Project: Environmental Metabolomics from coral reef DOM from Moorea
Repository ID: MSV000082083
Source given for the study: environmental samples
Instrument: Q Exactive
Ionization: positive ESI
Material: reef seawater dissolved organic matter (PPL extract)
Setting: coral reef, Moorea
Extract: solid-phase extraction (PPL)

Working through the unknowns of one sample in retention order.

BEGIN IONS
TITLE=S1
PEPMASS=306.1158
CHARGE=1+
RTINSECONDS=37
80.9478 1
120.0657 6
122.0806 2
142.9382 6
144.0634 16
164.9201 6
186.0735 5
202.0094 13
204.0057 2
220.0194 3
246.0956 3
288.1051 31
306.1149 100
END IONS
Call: Mass differences fit H2O to 288.1051, C6H10O5 to 144.0634. Fragments with one fitting formula: 120.0657 C4H10NO3+.

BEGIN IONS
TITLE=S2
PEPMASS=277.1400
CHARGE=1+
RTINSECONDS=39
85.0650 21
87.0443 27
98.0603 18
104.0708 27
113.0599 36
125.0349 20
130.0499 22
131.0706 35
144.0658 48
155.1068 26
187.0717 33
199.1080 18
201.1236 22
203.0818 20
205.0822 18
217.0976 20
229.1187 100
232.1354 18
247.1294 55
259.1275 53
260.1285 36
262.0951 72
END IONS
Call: Tentative composition C11H21N2O6+. Estimated probability 0.81.
Peaks: 247.1294 C10H19N2O5+ | 229.1187 C10H17N2O4+ | 205.0822 C7H13N2O5+ | 201.1236 C9H17N2O3+ | 199.1080 C9H15N2O3+ | 187.0717 C7H11N2O4+ | 155.1068 C9H15O2+ | 144.0658 C6H10NO3+ | 131.0706 C6H11O3+ | 130.0499 C5H8NO3+ | 125.0349 C5H5N2O2+ | 113.0599 C6H9O2+ | 104.0708 C4H10NO2+ | 98.0603 C5H8NO+ | 87.0443 C4H7O2+ | 85.0650 C5H9O+

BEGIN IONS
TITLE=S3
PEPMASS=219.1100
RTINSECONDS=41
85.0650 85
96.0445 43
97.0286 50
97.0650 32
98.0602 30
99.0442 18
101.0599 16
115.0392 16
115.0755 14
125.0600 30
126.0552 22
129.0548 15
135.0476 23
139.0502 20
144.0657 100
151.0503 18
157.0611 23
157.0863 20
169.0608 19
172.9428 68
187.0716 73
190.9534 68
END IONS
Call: Fragments with one fitting formula: 157.0863 C8H13O3+, 157.0611 C6H9N2O3+, 144.0657 C6H10NO3+, 139.0502 C6H7N2O2+, 126.0552 C6H8NO2+, 125.0600 C7H9O2+, 115.0755 C6H11O2+, 101.0599 C5H9O2+, 99.0442 C5H7O2+, 98.0602 C5H8NO+, 97.0650 C6H9O+, 97.0286 C5H5O2+, 96.0445 C5H6NO+, 85.0650 C5H9O+.

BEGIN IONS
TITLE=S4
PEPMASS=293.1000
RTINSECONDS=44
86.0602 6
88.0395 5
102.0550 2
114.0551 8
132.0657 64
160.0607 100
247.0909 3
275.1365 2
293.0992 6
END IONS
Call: Tentative composition C11H13N6O4+. This ion alone may not settle the call. Estimated probability 0.58.
Peaks: 293.0992 C11H13N6O4+ precursor | 160.0607 C6H10NO4+ | 132.0657 C5H10NO3+ | 114.0551 C5H8NO2+ | 88.0395 C3H6NO2+ | 86.0602 C4H8NO+

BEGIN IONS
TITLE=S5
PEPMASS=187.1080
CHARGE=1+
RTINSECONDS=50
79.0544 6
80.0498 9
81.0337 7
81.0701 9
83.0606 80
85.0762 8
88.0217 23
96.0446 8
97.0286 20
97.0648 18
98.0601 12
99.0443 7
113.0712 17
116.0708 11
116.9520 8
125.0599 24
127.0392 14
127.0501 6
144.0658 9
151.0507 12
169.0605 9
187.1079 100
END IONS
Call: Likely formula C8H14N2O3 ([M+H]+, ion C8H15N2O3+). Estimated probability 0.82.
Peaks: 187.1079 C8H15N2O3+ precursor | 144.0658 C6H10NO3+ | 127.0501 C5H7N2O2+ | 127.0392 C6H7O3+ | 125.0599 C7H9O2+ | 116.0708 C5H10NO2+ | 113.0712 C5H9N2O+ | 99.0443 C5H7O2+ | 98.0601 C5H8NO+ | 97.0648 C6H9O+ | 97.0286 C5H5O2+ | 96.0446 C5H6NO+ | 85.0762 C4H9N2+ | 83.0606 C4H7N2+ | 81.0701 C6H9+ | 81.0337 C5H5O+ | 80.0498 C5H6N+ | 79.0544 C6H7+

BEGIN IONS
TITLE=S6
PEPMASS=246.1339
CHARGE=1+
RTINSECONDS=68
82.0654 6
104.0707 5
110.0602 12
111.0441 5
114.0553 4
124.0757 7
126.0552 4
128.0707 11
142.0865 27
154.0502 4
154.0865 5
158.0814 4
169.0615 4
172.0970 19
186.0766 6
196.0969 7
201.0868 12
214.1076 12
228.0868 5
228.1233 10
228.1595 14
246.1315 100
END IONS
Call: Mass differences fit H2O to 228.1233, CH4O to 214.1076. Fragments with one fitting formula: 172.0970 C8H14NO3+, 158.0814 C7H12NO3+, 154.0865 C8H12NO2+, 142.0865 C7H12NO2+, 128.0707 C6H10NO2+, 126.0552 C6H8NO2+, 124.0757 C7H10NO+, 114.0553 C5H8NO2+, 111.0441 C6H7O2+, 110.0602 C6H8NO+, 104.0707 C4H10NO2+, 82.0654 C5H8N+.

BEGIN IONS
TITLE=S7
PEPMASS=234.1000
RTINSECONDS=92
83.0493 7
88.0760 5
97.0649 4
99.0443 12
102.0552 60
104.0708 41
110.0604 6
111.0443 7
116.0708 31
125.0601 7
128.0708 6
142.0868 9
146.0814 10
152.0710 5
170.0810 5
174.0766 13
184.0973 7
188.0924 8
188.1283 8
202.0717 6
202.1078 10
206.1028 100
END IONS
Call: Fragments with one fitting formula: 142.0868 C7H12NO2+, 128.0708 C6H10NO2+, 125.0601 C7H9O2+, 116.0708 C5H10NO2+, 111.0443 C6H7O2+, 110.0604 C6H8NO+, 104.0708 C4H10NO2+, 102.0552 C4H8NO2+, 99.0443 C5H7O2+, 83.0493 C5H7O+.

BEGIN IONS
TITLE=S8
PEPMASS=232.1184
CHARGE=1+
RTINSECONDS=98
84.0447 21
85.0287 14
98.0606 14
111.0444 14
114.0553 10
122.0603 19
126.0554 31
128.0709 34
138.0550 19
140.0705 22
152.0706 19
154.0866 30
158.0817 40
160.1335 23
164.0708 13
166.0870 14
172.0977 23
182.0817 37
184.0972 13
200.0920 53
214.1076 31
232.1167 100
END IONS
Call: Composition C10H18NO5+; not identified further. This scan alone may not settle the call. Estimated probability 0.98.
Peaks: 232.1167 C10H18NO5+ precursor | 214.1076 C10H16NO4+ | 200.0920 C9H14NO4+ | 184.0972 C9H14NO3+ | 182.0817 C9H12NO3+ | 172.0977 C8H14NO3+ | 166.0870 C9H12NO2+ | 164.0708 C9H10NO2+ | 160.1335 C8H18NO2+ | 158.0817 C7H12NO3+ | 154.0866 C8H12NO2+ | 152.0706 C8H10NO2+ | 140.0705 C7H10NO2+ | 138.0550 C7H8NO2+ | 128.0709 C6H10NO2+ | 126.0554 C6H8NO2+ | 122.0603 C7H8NO+ | 114.0553 C5H8NO2+ | 111.0444 C6H7O2+ | 98.0606 C5H8NO+ | 85.0287 C4H5O2+ | 84.0447 C4H6NO+

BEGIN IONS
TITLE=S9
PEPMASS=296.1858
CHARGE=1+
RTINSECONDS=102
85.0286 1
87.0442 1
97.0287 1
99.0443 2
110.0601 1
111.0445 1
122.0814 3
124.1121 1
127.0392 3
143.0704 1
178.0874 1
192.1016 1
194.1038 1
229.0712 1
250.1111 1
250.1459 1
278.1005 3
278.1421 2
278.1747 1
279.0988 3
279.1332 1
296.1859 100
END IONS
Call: Likely formula C16H25NO4 ([M+H]+, ion C16H26NO4+). Estimated probability 0.77.
Peaks: 296.1859 C16H26NO4+ precursor | 278.1747 C16H24NO3+ | 192.1016 C11H14NO2+ | 178.0874 C10H12NO2+ | 143.0704 C7H11O3+ | 127.0392 C6H7O3+ | 124.1121 C8H14N+ | 122.0814 C4H12NO3+ | 111.0445 C6H7O2+ | 110.0601 C6H8NO+ | 99.0443 C5H7O2+ | 97.0287 C5H5O2+ | 87.0442 C4H7O2+ | 85.0286 C4H5O2+

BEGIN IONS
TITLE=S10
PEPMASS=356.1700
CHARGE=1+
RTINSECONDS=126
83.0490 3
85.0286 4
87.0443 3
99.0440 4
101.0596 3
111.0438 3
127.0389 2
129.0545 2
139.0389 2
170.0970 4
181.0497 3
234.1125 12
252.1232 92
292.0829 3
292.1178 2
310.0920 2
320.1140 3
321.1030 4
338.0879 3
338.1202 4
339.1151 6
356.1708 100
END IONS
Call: Likely formula C17H25NO7 ([M+H]+, ion C17H26NO7+). Estimated probability 0.77.
Peaks: 356.1708 C17H26NO7+ precursor | 252.1232 C13H18NO4+ | 234.1125 C13H16NO3+ | 170.0970 C12H12N+ | 99.0440 C5H7O2+

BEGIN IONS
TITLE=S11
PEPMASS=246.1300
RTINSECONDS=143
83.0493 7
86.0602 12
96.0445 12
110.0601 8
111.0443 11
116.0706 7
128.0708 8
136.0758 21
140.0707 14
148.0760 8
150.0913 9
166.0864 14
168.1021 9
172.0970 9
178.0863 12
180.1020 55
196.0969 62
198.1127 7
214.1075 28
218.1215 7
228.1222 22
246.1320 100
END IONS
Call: No annotation.

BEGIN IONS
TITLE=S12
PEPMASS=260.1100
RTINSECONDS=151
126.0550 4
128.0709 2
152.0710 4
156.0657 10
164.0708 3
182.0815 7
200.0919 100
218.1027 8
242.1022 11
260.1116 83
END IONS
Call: Tentative formulas, best first: C9H19NNaO6+, score 0.46. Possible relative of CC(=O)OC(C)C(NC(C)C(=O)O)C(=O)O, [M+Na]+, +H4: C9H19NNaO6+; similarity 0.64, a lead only.

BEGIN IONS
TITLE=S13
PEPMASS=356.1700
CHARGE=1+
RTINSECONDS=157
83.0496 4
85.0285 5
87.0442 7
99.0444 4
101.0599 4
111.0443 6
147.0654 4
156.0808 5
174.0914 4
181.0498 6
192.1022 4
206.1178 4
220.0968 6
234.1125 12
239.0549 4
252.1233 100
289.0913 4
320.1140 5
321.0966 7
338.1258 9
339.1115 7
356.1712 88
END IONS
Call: Likely formula C17H25NO7 ([M+H]+, ion C17H26NO7+). Estimated probability 0.75.
Peaks: 356.1712 C17H26NO7+ precursor | 252.1233 C13H18NO4+ | 239.0549 C11H11O6+ | 234.1125 C13H16NO3+ | 220.0968 C12H14NO3+ | 206.1178 C12H16NO2+ | 181.0498 C9H9O4+ | 174.0914 C11H12NO+ | 156.0808 C11H10N+ | 111.0443 C6H7O2+ | 99.0444 C5H7O2+ | 87.0442 C4H7O2+ | 85.0285 C4H5O2+

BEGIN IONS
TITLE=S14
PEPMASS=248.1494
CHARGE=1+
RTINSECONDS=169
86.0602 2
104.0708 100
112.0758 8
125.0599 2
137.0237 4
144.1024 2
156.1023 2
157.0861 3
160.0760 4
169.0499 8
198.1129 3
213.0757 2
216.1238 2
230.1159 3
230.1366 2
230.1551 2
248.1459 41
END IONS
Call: Tentative composition C11H22NO5+. Estimated probability 0.81.
Peaks: 112.0758 C6H10NO+ | 104.0708 C4H10NO2+

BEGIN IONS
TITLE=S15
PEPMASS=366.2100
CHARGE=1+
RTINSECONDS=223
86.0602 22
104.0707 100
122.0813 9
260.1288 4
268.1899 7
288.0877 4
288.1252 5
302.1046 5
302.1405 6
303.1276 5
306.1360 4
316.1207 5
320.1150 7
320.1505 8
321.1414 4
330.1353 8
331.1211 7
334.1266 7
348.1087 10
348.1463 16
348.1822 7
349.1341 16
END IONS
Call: Fragments with one fitting formula: 122.0813 C4H12NO3+, 104.0707 C4H10NO2+, 86.0602 C4H8NO+. Tentative formulas, best first: C20H32NO3S+, score 0.08.

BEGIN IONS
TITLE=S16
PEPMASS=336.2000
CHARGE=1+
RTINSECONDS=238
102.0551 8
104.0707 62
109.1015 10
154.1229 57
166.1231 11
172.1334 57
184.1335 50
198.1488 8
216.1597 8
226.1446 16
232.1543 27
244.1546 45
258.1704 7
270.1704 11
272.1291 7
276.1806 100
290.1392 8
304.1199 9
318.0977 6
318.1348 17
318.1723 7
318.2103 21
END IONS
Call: Fragments with one fitting formula: 172.1334 C9H18NO2+, 166.1231 C10H16NO+, 154.1229 C9H16NO+, 109.1015 C8H13+, 104.0707 C4H10NO2+, 102.0551 C4H8NO2+.

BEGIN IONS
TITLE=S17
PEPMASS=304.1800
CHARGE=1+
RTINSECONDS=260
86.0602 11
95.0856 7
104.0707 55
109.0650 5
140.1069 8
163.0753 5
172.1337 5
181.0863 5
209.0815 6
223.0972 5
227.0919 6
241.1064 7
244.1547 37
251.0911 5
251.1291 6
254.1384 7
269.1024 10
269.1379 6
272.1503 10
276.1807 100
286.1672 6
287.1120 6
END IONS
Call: Fragments with one fitting formula: 140.1069 C8H14NO+, 109.0650 C7H9O+, 104.0707 C4H10NO2+, 95.0856 C7H11+, 86.0602 C4H8NO+.

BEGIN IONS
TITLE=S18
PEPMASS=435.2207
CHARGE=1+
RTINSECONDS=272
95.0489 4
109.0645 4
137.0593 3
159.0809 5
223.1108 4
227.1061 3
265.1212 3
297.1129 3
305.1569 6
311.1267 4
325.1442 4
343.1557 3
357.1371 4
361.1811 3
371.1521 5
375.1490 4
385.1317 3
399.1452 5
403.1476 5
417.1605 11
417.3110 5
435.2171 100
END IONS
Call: Fragments with one fitting formula: 95.0489 C6H7O+.

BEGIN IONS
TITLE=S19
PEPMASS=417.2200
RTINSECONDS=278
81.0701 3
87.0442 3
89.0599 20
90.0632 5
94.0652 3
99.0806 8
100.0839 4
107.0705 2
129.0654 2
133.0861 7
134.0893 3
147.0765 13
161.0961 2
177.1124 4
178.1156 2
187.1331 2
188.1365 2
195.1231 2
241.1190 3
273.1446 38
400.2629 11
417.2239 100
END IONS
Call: Fragments with one fitting formula: 147.0765 C5H11N2O3+, 133.0861 C6H13O3+, 129.0654 C5H9N2O2+, 99.0806 C6H11O+, 94.0652 C6H8N+, 89.0599 C4H9O2+, 87.0442 C4H7O2+, 81.0701 C6H9+. Possible markers: 133.0861 (polyethylene glycol unit), 89.0599 (polyethylene glycol unit).

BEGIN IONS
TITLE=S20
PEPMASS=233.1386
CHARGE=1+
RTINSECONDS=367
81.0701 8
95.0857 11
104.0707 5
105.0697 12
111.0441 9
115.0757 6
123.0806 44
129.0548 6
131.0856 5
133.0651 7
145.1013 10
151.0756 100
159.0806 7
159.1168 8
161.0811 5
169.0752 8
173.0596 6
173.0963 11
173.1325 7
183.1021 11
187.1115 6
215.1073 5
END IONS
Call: Likely formula C11H20O5 ([M+H]+, ion C11H21O5+). Estimated probability 0.88.
Peaks: 183.1021 C10H15O3+ | 161.0811 C7H13O4+ | 151.0756 C9H11O2+ | 133.0651 C9H9O+ | 131.0856 C10H11+ | 129.0548 C6H9O3+ | 123.0806 C8H11O+ | 115.0757 C6H11O2+ | 111.0441 C6H7O2+ | 105.0697 C8H9+ | 95.0857 C7H11+ | 81.0701 C6H9+

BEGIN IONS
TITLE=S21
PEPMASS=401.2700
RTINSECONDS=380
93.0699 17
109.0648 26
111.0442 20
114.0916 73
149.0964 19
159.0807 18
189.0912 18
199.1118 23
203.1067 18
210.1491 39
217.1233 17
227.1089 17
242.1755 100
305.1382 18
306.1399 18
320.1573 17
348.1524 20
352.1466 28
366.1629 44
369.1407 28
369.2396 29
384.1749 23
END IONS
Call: Fragments with one fitting formula: 149.0964 C10H13O+, 114.0916 C6H12NO+, 111.0442 C6H7O2+, 109.0648 C7H9O+, 93.0699 C7H9+.

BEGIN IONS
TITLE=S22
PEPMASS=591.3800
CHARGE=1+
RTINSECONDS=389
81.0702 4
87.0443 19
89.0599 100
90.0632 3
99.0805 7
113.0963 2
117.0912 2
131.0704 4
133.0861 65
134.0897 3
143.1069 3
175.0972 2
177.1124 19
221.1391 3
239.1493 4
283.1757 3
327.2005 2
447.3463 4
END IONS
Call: Likely formula C26H52O13 ([M+NH4]+, ion C26H56NO13+). The selected precursor is its M+1 isotope peak. Estimated probability 0.86.
